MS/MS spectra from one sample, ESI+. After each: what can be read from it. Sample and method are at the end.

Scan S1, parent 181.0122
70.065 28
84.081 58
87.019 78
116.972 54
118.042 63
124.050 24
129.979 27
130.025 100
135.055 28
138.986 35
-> No formula scored well. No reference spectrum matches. RT = 7.3 min

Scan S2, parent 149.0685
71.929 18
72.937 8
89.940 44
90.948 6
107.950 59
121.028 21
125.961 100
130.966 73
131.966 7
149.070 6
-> Composition C6H10N2NaO+; not identified further. Another ion of the same compound would help confirm this. RT = 7.3 min

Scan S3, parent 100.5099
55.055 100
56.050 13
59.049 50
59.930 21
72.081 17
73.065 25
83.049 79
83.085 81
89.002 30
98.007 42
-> No formula scored well. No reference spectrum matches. RT = 7.3 min

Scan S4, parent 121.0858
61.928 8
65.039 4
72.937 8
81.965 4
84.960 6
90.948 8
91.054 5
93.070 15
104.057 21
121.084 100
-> No formula scored well. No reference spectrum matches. RT = 7.3 min

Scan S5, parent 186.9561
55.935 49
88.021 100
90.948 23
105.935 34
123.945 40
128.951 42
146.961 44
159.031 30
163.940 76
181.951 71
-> Reads as inorganic or metal-containing ion. Estimated probability 0.80. RT = 7.3 min

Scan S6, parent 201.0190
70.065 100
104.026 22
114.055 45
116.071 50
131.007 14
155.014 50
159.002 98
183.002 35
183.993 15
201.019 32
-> Ion C5H11Cl2N2O2+, likely [M+H]+ of C5H10Cl2N2O2; structure open. Class: Carboxylic acids and derivatives. Estimated probability 0.85. RT = 7.3 min.
Peaks:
- 70.065 C4H8N+
- 104.026 C4H7ClN+ loss of CH4ClNO2
- 116.071 C5H10NO2+ loss of HCl2N
- 155.014 C4H9Cl2N2+ loss of CH2O2
- 183.993 C5H8Cl2NO2+ loss of NH3
- 201.019 precursor
Structure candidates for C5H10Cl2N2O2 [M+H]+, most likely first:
- 2-amino-5-(dichloroamino)pentanoic acid, NC(CCCN(Cl)Cl)C(=O)O 0.49
- O=C(O)C(CCCNCl)NCl (in silico) 0.06
- something else 0.45

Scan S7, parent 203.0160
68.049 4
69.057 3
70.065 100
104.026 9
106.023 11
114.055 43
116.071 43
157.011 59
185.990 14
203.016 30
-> Ion C5H11Cl2N2O2+, likely [M+H]+ of C5H10Cl2N2O2; structure open. Class: Carboxylic acids and derivatives. The selected precursor is its M+2 isotope peak. Estimated probability 0.79. RT = 7.3 min

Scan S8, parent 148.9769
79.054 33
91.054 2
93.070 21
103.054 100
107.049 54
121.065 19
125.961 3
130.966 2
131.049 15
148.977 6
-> Reads as iron adduct ion (FeC2H7NO3+). A better scan would help confirm this. Estimated probability 0.95. RT = 7.3 min

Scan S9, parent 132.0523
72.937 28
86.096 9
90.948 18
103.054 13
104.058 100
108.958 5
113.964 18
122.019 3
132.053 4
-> Composition C9H7O+; not identified further. The selected precursor is its M+1 isotope peak. RT = 7.3 min

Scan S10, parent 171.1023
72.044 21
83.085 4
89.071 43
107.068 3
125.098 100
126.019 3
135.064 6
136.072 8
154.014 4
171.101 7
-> Precursor loses CH2O2 to 125.098. No formula scored well. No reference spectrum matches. RT = 7.3 min

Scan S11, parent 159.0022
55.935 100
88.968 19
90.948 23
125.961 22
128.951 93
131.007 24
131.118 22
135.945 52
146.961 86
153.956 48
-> Precursor loses CO to 131.007. No formula scored well. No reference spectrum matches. RT = 7.3 min

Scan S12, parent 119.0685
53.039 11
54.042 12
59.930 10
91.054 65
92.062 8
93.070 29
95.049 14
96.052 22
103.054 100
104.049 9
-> Tentative composition C8H8N+. The selected precursor is its M+1 isotope peak. RT = 7.4 min

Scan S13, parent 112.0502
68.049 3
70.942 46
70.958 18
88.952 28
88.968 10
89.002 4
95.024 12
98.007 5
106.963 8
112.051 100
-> Ion C4H6N3O+, likely [M+H]+ of C4H5N3O; structure open. RT = 7.4 min

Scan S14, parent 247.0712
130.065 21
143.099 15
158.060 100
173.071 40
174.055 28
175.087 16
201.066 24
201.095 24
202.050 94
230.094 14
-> Ion C12H11N2O4+, likely [M+H]+ of C12H10N2O4; structure open. Estimated probability 0.83. RT = 7.4 min.
Peaks:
- 130.065 C9H8N+
- 158.060 C10H8NO+ loss of C2H3NO3
- 173.071 C10H9N2O+ loss of C2H2O3
- 174.055 C10H8NO2+ loss of C2H3NO2
- 175.087 C10H11N2O+ loss of C2O3
- 201.066 C11H9N2O2+ loss of CH2O2
- 202.050 C11H8NO3+ loss of CH3NO
Structure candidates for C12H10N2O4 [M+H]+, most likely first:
- O=C1NC2(C(=O)O)CCC(=O)N2c2ccccc21 0.15
- something else 0.85

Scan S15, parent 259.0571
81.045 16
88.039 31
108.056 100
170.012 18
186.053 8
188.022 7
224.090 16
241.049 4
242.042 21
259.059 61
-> Low-mass fragments fit 108.056 C5H6N3+, 88.039 C3H6NO2+, 81.045 C4H5N2+. Tentative formulas, best first: C10H7N6O3+ (score 0.25, explains 52%). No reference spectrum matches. RT = 7.4 min

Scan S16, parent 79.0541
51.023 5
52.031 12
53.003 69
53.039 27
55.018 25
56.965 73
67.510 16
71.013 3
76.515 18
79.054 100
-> Composition C6H7+; not identified further. RT = 7.4 min

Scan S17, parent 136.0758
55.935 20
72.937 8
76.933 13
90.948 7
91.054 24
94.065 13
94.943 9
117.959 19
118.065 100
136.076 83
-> Composition C8H10NO+; not identified further. A better scan would help confirm this. Estimated probability 0.94. RT = 7.4 min.
Peaks:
- 91.054 C7H7+ loss of CH3NO
- 94.065 C6H8N+ loss of C2H2O
- 118.065 C8H8N+ loss of H2O
- 136.076 precursor

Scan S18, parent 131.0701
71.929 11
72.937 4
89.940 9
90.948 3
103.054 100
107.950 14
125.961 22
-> Reads as inorganic or metal-containing ion. Estimated probability 0.80. RT = 7.4 min

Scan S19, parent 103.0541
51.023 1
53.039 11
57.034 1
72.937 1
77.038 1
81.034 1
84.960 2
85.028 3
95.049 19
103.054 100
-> Composition C8H7+; not identified further. Possibly formed in the source. RT = 7.4 min

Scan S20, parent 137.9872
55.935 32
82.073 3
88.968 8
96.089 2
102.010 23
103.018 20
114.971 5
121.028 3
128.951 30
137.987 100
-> Reads as iron adduct ion (FeC4H6N2+). Estimated probability 0.96. RT = 7.4 min

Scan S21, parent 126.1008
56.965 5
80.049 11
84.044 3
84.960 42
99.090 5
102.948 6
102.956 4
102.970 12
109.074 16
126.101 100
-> Precursor loses NH3 to 109.074, HCN to 99.090. Low-mass fragments fit 80.049 C5H6N+. No formula scored well. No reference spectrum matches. RT = 7.4 min

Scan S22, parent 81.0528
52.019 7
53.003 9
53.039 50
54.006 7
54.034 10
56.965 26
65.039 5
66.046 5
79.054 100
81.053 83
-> No formula scored well. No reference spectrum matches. RT = 7.4 min

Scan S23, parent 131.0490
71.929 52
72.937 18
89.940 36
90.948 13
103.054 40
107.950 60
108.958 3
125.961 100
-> Tentatively Cinnamic acid, O=C(O)C=Cc1ccccc1 (C9H8O2, [M+H-H2O]+). Some main peaks are unassigned, so the spectrum may be mixed. RT = 7.4 min

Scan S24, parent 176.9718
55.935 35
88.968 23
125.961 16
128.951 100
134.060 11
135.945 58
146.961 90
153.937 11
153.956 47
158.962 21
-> Reads as inorganic or metal-containing ion. Estimated probability 0.80. RT = 7.4 min

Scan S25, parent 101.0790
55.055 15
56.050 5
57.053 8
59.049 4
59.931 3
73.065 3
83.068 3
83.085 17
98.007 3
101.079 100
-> Composition C5H10NO+; not identified further. The selected precursor is its M+1 isotope peak. RT = 7.4 min

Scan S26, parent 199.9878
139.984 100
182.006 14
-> Reads as inorganic or metal-containing ion. Estimated probability 0.80. RT = 7.5 min

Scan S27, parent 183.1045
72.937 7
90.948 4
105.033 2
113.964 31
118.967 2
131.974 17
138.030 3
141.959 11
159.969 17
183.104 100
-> Reads as inorganic or metal-containing ion. Estimated probability 0.80. RT = 7.5 min

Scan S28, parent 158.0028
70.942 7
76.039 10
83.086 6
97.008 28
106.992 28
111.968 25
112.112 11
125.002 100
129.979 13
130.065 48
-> No formula scored well. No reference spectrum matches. RT = 7.5 min

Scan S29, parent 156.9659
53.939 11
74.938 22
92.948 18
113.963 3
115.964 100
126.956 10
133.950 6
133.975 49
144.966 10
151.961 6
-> Reads as inorganic or metal-containing ion. Estimated probability 0.80. RT = 7.5 min

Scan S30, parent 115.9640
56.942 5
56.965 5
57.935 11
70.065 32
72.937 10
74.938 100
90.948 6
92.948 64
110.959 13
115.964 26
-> Reads as nickel adduct ion (NiC2H4NO+). Estimated probability 0.82. RT = 7.5 min

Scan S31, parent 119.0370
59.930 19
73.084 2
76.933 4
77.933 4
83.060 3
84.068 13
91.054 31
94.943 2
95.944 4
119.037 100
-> Tentative composition C4H8ClN2+. RT = 7.5 min

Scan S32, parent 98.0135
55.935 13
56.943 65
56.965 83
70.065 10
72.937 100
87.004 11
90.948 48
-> Reads as inorganic or metal-containing ion. Estimated probability 0.80. RT = 7.5 min

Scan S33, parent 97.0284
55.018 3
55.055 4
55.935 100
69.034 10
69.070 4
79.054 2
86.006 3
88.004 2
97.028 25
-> Tentative composition C5H5O2+. Some main peaks are unassigned, so the spectrum may be mixed. RT = 7.5 min

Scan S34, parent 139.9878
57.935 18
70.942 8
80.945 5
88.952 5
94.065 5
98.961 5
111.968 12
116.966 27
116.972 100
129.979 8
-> Reads as inorganic or metal-containing ion. Estimated probability 0.80. RT = 7.5 min

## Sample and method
Organism: Homo sapiens
Preparation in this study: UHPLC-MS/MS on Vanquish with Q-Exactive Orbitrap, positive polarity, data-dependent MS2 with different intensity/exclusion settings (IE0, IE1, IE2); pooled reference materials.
This injection: material: serum (reference material SRM 971); method: LC-MS/MS positive, data-dependent MS2 setting IE1
Data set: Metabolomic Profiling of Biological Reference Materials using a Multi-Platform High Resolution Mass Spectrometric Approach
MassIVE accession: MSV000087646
